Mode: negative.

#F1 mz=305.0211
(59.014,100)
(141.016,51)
Probably not a sample metabolite as such: salt cluster ion, C8H12O8Na3-. This scan alone may not settle the call. Eluted at 5.9 min. CE 30.

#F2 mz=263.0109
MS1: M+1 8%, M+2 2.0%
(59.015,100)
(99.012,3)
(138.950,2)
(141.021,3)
Probably not a sample metabolite as such: salt cluster ion, C6H10O7Na3-. This scan alone may not settle the call. Eluted at 5.9 min. CE 30.

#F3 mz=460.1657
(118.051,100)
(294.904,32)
Ion formula probably C16H30NO14-. This ion alone may not settle the call. Eluted at 5.9 min. CE 30.
Peak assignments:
- 118.051 C4H8NO3-

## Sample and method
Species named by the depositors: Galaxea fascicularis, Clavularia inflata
Mass spectrometer: ABI Sciex 6600 TripleTOF
Preparation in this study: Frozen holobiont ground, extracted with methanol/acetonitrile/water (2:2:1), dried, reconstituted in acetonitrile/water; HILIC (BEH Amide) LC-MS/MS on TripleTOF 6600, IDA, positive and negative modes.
Treatment: heat stress (33 °C)
Time: 72 h
Method: HILIC, negative mode
Material: whole coral holobiont
Project: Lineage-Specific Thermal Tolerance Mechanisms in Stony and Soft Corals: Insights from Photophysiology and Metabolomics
